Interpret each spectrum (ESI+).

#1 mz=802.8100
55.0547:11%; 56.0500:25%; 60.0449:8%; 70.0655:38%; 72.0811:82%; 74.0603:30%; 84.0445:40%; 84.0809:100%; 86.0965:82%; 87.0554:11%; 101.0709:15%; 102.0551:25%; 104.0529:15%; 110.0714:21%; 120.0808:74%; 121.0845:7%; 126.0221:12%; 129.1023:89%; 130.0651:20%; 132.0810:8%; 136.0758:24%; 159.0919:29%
Low-mass fragments fit 159.0919 C10H11N2+, 136.0758 C8H10NO+, 132.0810 C9H10N+, 130.0651 C9H8N+, 129.1023 C6H13N2O+, 120.0808 C8H10N+, 110.0714 C5H8N3+, 102.0551 C4H8NO2+, 101.0709 C4H9N2O+, 87.0554 C3H7N2O+, 86.0965 C5H12N+, 84.0809 C5H10N+, 84.0445 C4H6NO+, 74.0603 C3H8NO+, 72.0811 C4H10N+, 70.0655 C4H8N+, 60.0449 C2H6NO+, 56.0500 C3H6N+, 55.0547 C4H7+. tR 3.9 min.

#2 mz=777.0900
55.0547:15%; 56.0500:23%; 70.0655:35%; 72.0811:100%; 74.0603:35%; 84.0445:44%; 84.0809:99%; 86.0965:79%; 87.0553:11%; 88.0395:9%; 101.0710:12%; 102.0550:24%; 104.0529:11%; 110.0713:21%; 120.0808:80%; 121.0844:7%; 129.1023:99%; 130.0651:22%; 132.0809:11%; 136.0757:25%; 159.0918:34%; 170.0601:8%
Low-mass fragments fit 159.0918 C10H11N2+, 136.0757 C8H10NO+, 132.0809 C9H10N+, 130.0651 C9H8N+, 129.1023 C6H13N2O+, 120.0808 C8H10N+, 110.0713 C5H8N3+, 102.0550 C4H8NO2+, 101.0710 C4H9N2O+, 88.0395 C3H6NO2+, 87.0553 C3H7N2O+, 86.0965 C5H12N+, 84.0809 C5H10N+, 84.0445 C4H6NO+, 74.0603 C3H8NO+, 72.0811 C4H10N+, 70.0655 C4H8N+, 56.0500 C3H6N+, 55.0547 C4H7+. tR 4.0 min.

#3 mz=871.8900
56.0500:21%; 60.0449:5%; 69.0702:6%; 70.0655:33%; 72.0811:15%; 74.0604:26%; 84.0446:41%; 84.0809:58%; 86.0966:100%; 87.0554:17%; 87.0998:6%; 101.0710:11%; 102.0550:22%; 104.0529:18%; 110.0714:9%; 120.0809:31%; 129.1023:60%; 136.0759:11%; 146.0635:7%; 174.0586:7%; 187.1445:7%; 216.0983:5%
Low-mass fragments fit 136.0759 C8H10NO+, 129.1023 C6H13N2O+, 120.0809 C8H10N+, 110.0714 C5H8N3+, 102.0550 C4H8NO2+, 101.0710 C4H9N2O+, 87.0554 C3H7N2O+, 86.0966 C5H12N+, 84.0809 C5H10N+, 84.0446 C4H6NO+, 74.0604 C3H8NO+, 72.0811 C4H10N+, 70.0655 C4H8N+, 69.0702 C5H9+, 60.0449 C2H6NO+, 56.0500 C3H6N+. tR 4.1 min.

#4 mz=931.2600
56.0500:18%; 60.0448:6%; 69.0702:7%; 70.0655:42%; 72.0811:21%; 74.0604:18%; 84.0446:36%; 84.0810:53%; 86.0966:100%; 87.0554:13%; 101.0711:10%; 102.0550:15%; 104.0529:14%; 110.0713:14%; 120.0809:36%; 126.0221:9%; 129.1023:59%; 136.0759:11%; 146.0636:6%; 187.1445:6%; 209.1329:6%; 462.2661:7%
Low-mass fragments fit 136.0759 C8H10NO+, 129.1023 C6H13N2O+, 120.0809 C8H10N+, 110.0713 C5H8N3+, 102.0550 C4H8NO2+, 101.0711 C4H9N2O+, 87.0554 C3H7N2O+, 86.0966 C5H12N+, 84.0810 C5H10N+, 84.0446 C4H6NO+, 74.0604 C3H8NO+, 72.0811 C4H10N+, 70.0655 C4H8N+, 69.0702 C5H9+, 60.0448 C2H6NO+, 56.0500 C3H6N+. tR 4.1 min.

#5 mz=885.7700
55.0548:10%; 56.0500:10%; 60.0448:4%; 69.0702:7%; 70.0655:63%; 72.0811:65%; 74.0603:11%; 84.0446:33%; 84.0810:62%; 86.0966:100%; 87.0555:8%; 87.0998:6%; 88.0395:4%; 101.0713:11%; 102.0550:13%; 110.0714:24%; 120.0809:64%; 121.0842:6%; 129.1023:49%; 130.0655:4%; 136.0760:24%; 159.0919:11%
Low-mass fragments fit 159.0919 C10H11N2+, 136.0760 C8H10NO+, 129.1023 C6H13N2O+, 120.0809 C8H10N+, 110.0714 C5H8N3+, 102.0550 C4H8NO2+, 101.0713 C4H9N2O+, 87.0555 C3H7N2O+, 86.0966 C5H12N+, 84.0810 C5H10N+, 84.0446 C4H6NO+, 74.0603 C3H8NO+, 72.0811 C4H10N+, 70.0655 C4H8N+, 69.0702 C5H9+, 56.0500 C3H6N+, 55.0548 C4H7+. tR 4.4 min.

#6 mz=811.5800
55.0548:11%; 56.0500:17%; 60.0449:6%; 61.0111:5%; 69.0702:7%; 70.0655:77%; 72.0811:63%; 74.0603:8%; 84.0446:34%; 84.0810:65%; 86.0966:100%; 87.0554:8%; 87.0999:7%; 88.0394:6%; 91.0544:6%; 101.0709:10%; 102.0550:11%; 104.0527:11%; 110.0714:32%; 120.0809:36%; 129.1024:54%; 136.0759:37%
Low-mass fragments fit 136.0759 C8H10NO+, 129.1024 C6H13N2O+, 120.0809 C8H10N+, 110.0714 C5H8N3+, 102.0550 C4H8NO2+, 101.0709 C4H9N2O+, 91.0544 C7H7+, 88.0394 C3H6NO2+, 87.0554 C3H7N2O+, 86.0966 C5H12N+, 84.0810 C5H10N+, 84.0446 C4H6NO+, 74.0603 C3H8NO+, 72.0811 C4H10N+, 70.0655 C4H8N+, 69.0702 C5H9+, 60.0449 C2H6NO+, 56.0500 C3H6N+, 55.0548 C4H7+. tR 4.6 min.

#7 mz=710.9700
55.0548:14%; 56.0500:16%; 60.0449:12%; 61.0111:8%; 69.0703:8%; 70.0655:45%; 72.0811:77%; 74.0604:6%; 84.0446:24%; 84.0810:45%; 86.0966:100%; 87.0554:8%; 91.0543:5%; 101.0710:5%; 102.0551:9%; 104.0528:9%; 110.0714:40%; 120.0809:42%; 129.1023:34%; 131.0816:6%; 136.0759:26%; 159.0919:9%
Low-mass fragments fit 159.0919 C10H11N2+, 136.0759 C8H10NO+, 131.0816 C5H11N2O2+, 129.1023 C6H13N2O+, 120.0809 C8H10N+, 110.0714 C5H8N3+, 102.0551 C4H8NO2+, 101.0710 C4H9N2O+, 91.0543 C7H7+, 87.0554 C3H7N2O+, 86.0966 C5H12N+, 84.0810 C5H10N+, 84.0446 C4H6NO+, 74.0604 C3H8NO+, 72.0811 C4H10N+, 70.0655 C4H8N+, 69.0703 C5H9+, 60.0449 C2H6NO+, 56.0500 C3H6N+, 55.0548 C4H7+. tR 4.7 min.

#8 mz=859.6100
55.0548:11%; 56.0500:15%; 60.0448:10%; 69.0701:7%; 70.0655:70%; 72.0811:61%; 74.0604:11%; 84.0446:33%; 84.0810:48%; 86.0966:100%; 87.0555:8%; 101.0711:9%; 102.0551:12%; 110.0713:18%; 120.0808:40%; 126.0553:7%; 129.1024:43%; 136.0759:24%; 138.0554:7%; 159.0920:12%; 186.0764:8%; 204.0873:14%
Low-mass fragments fit 159.0920 C10H11N2+, 138.0554 C7H8NO2+, 136.0759 C8H10NO+, 129.1024 C6H13N2O+, 126.0553 C6H8NO2+, 120.0808 C8H10N+, 110.0713 C5H8N3+, 102.0551 C4H8NO2+, 101.0711 C4H9N2O+, 87.0555 C3H7N2O+, 86.0966 C5H12N+, 84.0810 C5H10N+, 84.0446 C4H6NO+, 74.0604 C3H8NO+, 72.0811 C4H10N+, 70.0655 C4H8N+, 69.0701 C5H9+, 60.0448 C2H6NO+, 56.0500 C3H6N+, 55.0548 C4H7+. tR 4.8 min.

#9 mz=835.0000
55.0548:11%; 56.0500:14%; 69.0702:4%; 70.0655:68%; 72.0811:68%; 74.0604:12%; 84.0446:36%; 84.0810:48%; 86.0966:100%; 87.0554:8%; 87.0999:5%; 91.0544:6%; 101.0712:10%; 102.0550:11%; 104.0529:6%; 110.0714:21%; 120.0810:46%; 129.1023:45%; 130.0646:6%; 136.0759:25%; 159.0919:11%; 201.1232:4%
Low-mass fragments fit 159.0919 C10H11N2+, 136.0759 C8H10NO+, 130.0646 C9H8N+, 129.1023 C6H13N2O+, 120.0810 C8H10N+, 110.0714 C5H8N3+, 102.0550 C4H8NO2+, 101.0712 C4H9N2O+, 91.0544 C7H7+, 87.0554 C3H7N2O+, 86.0966 C5H12N+, 84.0810 C5H10N+, 84.0446 C4H6NO+, 74.0604 C3H8NO+, 72.0811 C4H10N+, 70.0655 C4H8N+, 56.0500 C3H6N+, 55.0548 C4H7+. tR 4.8 min.

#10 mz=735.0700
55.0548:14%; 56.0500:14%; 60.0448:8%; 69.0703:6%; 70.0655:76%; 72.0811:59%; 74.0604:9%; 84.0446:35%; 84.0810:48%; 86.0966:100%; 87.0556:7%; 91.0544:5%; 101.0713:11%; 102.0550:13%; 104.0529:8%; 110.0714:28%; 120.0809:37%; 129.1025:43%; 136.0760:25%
Low-mass fragments fit 136.0760 C8H10NO+, 129.1025 C6H13N2O+, 120.0809 C8H10N+, 110.0714 C5H8N3+, 102.0550 C4H8NO2+, 101.0713 C4H9N2O+, 91.0544 C7H7+, 87.0556 C3H7N2O+, 86.0966 C5H12N+, 84.0810 C5H10N+, 84.0446 C4H6NO+, 74.0604 C3H8NO+, 72.0811 C4H10N+, 70.0655 C4H8N+, 69.0703 C5H9+, 60.0448 C2H6NO+, 56.0500 C3H6N+, 55.0548 C4H7+. tR 5.0 min.

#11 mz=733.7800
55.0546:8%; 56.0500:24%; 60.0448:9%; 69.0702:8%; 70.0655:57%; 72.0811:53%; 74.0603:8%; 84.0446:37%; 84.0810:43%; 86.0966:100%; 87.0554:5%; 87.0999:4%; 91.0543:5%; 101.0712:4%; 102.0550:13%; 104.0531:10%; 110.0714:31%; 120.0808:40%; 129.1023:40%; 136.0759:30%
Low-mass fragments fit 136.0759 C8H10NO+, 129.1023 C6H13N2O+, 120.0808 C8H10N+, 110.0714 C5H8N3+, 102.0550 C4H8NO2+, 86.0966 C5H12N+, 84.0810 C5H10N+, 84.0446 C4H6NO+, 74.0603 C3H8NO+, 72.0811 C4H10N+, 70.0655 C4H8N+, 69.0702 C5H9+, 60.0448 C2H6NO+, 56.0500 C3H6N+, 55.0546 C4H7+. tR 5.2 min.

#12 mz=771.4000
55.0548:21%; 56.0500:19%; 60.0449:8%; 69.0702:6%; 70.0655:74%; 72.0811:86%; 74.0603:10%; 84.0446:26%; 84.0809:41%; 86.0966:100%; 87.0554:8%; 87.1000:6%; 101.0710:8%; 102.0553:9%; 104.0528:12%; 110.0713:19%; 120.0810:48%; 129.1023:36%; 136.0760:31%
Low-mass fragments fit 136.0760 C8H10NO+, 129.1023 C6H13N2O+, 120.0810 C8H10N+, 110.0713 C5H8N3+, 102.0553 C4H8NO2+, 101.0710 C4H9N2O+, 87.0554 C3H7N2O+, 86.0966 C5H12N+, 84.0809 C5H10N+, 84.0446 C4H6NO+, 74.0603 C3H8NO+, 72.0811 C4H10N+, 70.0655 C4H8N+, 69.0702 C5H9+, 60.0449 C2H6NO+, 56.0500 C3H6N+, 55.0548 C4H7+. tR 5.6 min.

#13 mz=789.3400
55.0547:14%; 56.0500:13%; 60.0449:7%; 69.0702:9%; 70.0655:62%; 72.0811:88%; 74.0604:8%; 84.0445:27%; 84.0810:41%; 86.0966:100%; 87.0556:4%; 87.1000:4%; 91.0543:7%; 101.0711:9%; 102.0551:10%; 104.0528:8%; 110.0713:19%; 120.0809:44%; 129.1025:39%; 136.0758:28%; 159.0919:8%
Low-mass fragments fit 159.0919 C10H11N2+, 136.0758 C8H10NO+, 129.1025 C6H13N2O+, 120.0809 C8H10N+, 110.0713 C5H8N3+, 102.0551 C4H8NO2+, 101.0711 C4H9N2O+, 91.0543 C7H7+, 86.0966 C5H12N+, 84.0810 C5H10N+, 84.0445 C4H6NO+, 74.0604 C3H8NO+, 72.0811 C4H10N+, 70.0655 C4H8N+, 69.0702 C5H9+, 60.0449 C2H6NO+, 56.0500 C3H6N+, 55.0547 C4H7+. tR 5.6 min.

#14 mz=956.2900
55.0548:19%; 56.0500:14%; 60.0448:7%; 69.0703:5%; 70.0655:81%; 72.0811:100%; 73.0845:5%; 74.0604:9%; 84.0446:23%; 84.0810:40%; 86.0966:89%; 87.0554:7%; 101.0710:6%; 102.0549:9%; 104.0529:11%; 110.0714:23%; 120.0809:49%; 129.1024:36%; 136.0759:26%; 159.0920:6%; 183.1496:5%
Low-mass fragments fit 159.0920 C10H11N2+, 136.0759 C8H10NO+, 129.1024 C6H13N2O+, 120.0809 C8H10N+, 110.0714 C5H8N3+, 102.0549 C4H8NO2+, 101.0710 C4H9N2O+, 87.0554 C3H7N2O+, 86.0966 C5H12N+, 84.0810 C5H10N+, 84.0446 C4H6NO+, 74.0604 C3H8NO+, 72.0811 C4H10N+, 70.0655 C4H8N+, 69.0703 C5H9+, 60.0448 C2H6NO+, 56.0500 C3H6N+, 55.0548 C4H7+. tR 5.6 min.

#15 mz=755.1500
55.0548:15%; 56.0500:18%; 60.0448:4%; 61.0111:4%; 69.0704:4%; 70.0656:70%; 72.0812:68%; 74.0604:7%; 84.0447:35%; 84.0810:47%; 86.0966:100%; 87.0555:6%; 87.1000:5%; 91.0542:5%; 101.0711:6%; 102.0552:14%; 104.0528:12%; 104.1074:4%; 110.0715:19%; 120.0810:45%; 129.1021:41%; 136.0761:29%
Low-mass fragments fit 136.0761 C8H10NO+, 129.1021 C6H13N2O+, 120.0810 C8H10N+, 110.0715 C5H8N3+, 102.0552 C4H8NO2+, 101.0711 C4H9N2O+, 91.0542 C7H7+, 87.0555 C3H7N2O+, 86.0966 C5H12N+, 84.0810 C5H10N+, 84.0447 C4H6NO+, 74.0604 C3H8NO+, 72.0812 C4H10N+, 70.0656 C4H8N+, 56.0500 C3H6N+, 55.0548 C4H7+. tR 5.8 min.

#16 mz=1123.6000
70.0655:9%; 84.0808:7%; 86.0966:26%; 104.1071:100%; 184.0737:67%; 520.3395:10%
Low-mass fragments fit 104.1071 C5H14NO+, 86.0966 C5H12N+, 84.0808 C5H10N+, 70.0655 C4H8N+. tR 6.0 min.

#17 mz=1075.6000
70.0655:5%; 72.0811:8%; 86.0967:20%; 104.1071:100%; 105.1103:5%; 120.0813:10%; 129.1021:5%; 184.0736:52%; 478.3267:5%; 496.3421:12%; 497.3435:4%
Low-mass fragments fit 129.1021 C6H13N2O+, 120.0813 C8H10N+, 104.1071 C5H14NO+, 86.0967 C5H12N+, 72.0811 C4H10N+, 70.0655 C4H8N+. tR 6.2 min.

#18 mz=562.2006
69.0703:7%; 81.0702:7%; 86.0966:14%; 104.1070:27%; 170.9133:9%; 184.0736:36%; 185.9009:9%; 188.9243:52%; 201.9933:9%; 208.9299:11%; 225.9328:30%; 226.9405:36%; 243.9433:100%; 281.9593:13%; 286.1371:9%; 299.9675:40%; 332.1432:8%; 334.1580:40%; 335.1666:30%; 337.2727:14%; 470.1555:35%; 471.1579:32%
Low-mass fragments fit 104.1070 C5H14NO+, 86.0966 C5H12N+, 81.0702 C6H9+, 69.0703 C5H9+. tR 6.3 min.

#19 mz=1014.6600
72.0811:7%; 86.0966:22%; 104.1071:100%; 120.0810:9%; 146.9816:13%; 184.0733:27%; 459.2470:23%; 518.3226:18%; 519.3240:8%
Composition C48H100N2NaO14P2+; not identified further. The selected precursor is its M+1 isotope peak. tR 6.3 min.

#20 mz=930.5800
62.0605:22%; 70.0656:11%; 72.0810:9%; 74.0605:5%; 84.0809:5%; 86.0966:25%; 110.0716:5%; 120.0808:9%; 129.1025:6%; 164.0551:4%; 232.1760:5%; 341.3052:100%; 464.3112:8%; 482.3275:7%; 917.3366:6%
Low-mass fragments fit 129.1025 C6H13N2O+, 120.0808 C8H10N+, 86.0966 C5H12N+, 84.0809 C5H10N+, 74.0605 C3H8NO+, 72.0810 C4H10N+, 70.0656 C4H8N+, 62.0605 C2H8NO+. tR 6.7 min.

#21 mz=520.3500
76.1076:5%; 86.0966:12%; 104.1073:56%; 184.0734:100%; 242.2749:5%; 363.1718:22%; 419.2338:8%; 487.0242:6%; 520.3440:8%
Low-mass fragments fit 104.1073 C5H14NO+, 86.0966 C5H12N+. tR 8.0 min.

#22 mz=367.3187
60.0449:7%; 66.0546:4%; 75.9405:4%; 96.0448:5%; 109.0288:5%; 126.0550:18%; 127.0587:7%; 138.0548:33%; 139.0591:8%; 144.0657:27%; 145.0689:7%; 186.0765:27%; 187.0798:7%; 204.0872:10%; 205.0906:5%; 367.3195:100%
Tentative composition C23H43O3+. Possibly formed in the source. Much of the strong signal is not assigned to this ion. tR 8.7 min.

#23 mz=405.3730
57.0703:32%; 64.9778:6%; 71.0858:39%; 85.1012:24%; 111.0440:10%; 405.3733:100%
Tentatively 5-henicosylbenzene-1,3-diol, CCCCCCCCCCCCCCCCCCCCCc1cc(O)cc(O)c1 or a related isomer (C27H48O2, [M+H]+). Class: Phenols. tR 8.9 min.
Peak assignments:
- 405.3733 C27H49O2+ precursor
- 111.0440 C6H7O2+
- 85.1012 C6H13+
- 71.0858 C5H11+
- 57.0703 C4H9+
Chance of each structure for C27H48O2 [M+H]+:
- 0.45 5-henicosylbenzene-1,3-diol, CCCCCCCCCCCCCCCCCCCCCc1cc(O)cc(O)c1
- 0.03 4-henicosoxyphenol, CCCCCCCCCCCCCCCCCCCCCOc1ccc(O)cc1
- 0.52 none of these

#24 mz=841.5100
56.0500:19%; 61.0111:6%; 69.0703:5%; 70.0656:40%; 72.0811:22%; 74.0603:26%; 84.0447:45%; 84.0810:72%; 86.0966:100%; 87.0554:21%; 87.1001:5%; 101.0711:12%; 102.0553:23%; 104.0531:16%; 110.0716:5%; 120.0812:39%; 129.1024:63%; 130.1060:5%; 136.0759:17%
Low-mass fragments fit 136.0759 C8H10NO+, 129.1024 C6H13N2O+, 120.0812 C8H10N+, 110.0716 C5H8N3+, 102.0553 C4H8NO2+, 101.0711 C4H9N2O+, 87.0554 C3H7N2O+, 86.0966 C5H12N+, 84.0810 C5H10N+, 84.0447 C4H6NO+, 74.0603 C3H8NO+, 72.0811 C4H10N+, 70.0656 C4H8N+, 56.0500 C3H6N+. tR 12.0 min.

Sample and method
Organism: Mus musculus
Mass spectrometer: Q Exactive
Study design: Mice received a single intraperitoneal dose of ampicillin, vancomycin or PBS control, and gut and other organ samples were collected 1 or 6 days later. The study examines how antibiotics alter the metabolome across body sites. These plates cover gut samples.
Sample: extract: methanol-water (1:1); method: reverse phase C18, positive ESI, Q Exactive; material: ileum
Dataset: ABX 3D Mouse Plates 1-16
